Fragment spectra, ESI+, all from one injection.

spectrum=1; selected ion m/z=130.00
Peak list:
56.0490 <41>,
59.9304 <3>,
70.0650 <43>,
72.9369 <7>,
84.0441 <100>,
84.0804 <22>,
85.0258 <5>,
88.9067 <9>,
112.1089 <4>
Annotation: Reads as inorganic or metal-containing ion. A better scan would help confirm this. Estimated probability 0.78. Observed at 80 s.

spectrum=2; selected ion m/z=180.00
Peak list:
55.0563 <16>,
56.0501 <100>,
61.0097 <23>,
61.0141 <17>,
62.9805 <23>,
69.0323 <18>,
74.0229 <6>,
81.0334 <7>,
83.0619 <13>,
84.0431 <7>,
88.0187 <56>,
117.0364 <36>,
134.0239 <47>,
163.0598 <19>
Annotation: Reads as inorganic or metal-containing ion. A better scan would help confirm this. Estimated probability 0.78. Observed at 80 s.

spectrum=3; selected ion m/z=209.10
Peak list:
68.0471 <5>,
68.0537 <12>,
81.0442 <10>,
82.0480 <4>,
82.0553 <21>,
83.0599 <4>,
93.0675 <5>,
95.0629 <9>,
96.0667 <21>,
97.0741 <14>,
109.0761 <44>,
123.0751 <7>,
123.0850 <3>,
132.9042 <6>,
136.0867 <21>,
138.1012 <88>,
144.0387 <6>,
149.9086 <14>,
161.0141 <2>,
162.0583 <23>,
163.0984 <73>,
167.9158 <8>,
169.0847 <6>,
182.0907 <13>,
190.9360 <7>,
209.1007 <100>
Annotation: Reads as inorganic or metal-containing ion. A better scan would help confirm this. Estimated probability 0.78. The spectrum may be mixed. Observed at 80 s.

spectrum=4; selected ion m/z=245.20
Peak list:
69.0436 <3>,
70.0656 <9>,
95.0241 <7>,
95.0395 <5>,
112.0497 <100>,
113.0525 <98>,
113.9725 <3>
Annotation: Reads as inorganic or metal-containing ion. A better scan would help confirm this. Estimated probability 0.78. Observed at 80 s.

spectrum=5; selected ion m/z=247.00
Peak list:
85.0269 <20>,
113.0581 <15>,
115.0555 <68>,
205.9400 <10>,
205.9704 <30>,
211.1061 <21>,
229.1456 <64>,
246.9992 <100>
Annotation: Reads as inorganic or metal-containing ion. A better scan would help confirm this. Estimated probability 0.78. Observed at 80 s.

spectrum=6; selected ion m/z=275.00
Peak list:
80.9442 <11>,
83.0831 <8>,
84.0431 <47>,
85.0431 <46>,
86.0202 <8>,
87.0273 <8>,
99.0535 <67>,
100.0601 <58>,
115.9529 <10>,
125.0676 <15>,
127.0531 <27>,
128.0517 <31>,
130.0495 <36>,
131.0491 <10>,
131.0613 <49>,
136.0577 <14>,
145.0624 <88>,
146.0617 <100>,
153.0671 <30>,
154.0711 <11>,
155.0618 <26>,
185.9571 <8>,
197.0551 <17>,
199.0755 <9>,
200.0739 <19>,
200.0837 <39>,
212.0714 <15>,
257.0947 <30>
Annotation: Reads as inorganic or metal-containing ion. A better scan would help confirm this. Estimated probability 0.78. Observed at 80 s.

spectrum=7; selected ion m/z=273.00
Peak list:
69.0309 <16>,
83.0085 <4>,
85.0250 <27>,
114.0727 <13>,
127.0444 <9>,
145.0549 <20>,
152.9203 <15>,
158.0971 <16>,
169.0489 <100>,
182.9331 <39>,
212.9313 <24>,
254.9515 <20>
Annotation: Reads as inorganic or metal-containing ion. A better scan would help confirm this. Estimated probability 0.78. Observed at 80 s.

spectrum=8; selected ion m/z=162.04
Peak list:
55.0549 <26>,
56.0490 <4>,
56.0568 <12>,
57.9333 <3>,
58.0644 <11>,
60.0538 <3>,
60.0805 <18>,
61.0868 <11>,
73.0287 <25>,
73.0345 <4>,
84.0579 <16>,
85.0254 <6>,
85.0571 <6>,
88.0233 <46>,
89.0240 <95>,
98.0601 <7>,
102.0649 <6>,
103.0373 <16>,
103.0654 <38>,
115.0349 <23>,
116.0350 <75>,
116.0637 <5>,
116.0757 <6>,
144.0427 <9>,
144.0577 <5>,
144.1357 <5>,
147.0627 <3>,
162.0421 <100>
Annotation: Small ions: 73.0287 C3H5O2+. Formula: undetermined. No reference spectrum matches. The spectrum may be mixed. Observed at 81 s.

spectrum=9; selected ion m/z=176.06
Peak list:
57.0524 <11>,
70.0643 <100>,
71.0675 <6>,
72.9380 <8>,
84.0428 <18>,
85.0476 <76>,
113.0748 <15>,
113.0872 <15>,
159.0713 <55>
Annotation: Reads as inorganic or metal-containing ion. A better scan would help confirm this. Estimated probability 0.78. The spectrum may be mixed. Observed at 81 s.

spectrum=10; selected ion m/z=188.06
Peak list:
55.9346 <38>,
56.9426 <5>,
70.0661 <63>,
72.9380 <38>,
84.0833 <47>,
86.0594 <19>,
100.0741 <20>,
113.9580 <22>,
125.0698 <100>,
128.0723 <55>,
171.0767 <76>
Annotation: Reads as inorganic or metal-containing ion. A better scan would help confirm this. Estimated probability 0.78. The spectrum may be mixed. Observed at 81 s.

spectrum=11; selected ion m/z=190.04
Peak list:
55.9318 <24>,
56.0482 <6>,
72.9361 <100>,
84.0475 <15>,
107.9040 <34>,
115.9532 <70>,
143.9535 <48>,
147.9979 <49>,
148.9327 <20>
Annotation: Reads as inorganic or metal-containing ion. A better scan would help confirm this. Estimated probability 0.78. Observed at 81 s.

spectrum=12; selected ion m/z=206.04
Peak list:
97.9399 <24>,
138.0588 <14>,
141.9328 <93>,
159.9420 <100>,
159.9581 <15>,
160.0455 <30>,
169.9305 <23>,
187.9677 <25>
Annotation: Reads as inorganic or metal-containing ion. A better scan would help confirm this. Estimated probability 0.78. Observed at 81 s.

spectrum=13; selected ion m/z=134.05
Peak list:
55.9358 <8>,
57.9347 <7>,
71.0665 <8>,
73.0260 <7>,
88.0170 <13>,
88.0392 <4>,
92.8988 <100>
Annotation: Reads as inorganic or metal-containing ion. A better scan would help confirm this. Estimated probability 0.78. Observed at 81 s.

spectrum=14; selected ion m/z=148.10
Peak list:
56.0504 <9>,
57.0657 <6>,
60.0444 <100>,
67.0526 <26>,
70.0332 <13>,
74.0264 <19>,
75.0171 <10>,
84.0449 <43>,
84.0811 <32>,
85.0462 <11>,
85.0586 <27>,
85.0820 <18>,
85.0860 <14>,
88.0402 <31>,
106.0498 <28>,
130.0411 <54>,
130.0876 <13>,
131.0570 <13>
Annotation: Reads as inorganic or metal-containing ion. A better scan would help confirm this. Estimated probability 0.78. The spectrum may be mixed. Observed at 81 s.

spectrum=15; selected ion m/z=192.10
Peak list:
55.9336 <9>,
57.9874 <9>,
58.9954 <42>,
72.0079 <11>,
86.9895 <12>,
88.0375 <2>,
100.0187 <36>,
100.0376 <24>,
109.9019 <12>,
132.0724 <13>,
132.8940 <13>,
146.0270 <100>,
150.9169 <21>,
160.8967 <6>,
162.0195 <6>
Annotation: Reads as inorganic or metal-containing ion. A better scan would help confirm this. Estimated probability 0.78. The spectrum may be mixed. Observed at 81 s.

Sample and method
Species: Mus musculus
Mass spectrometer: ABI Sciex 5600 TripleTOF
Preparation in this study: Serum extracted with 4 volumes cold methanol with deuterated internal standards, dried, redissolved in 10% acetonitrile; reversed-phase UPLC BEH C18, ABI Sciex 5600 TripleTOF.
Treatment: none (chow diet)
Genotype: wild type
Material: serum
Sample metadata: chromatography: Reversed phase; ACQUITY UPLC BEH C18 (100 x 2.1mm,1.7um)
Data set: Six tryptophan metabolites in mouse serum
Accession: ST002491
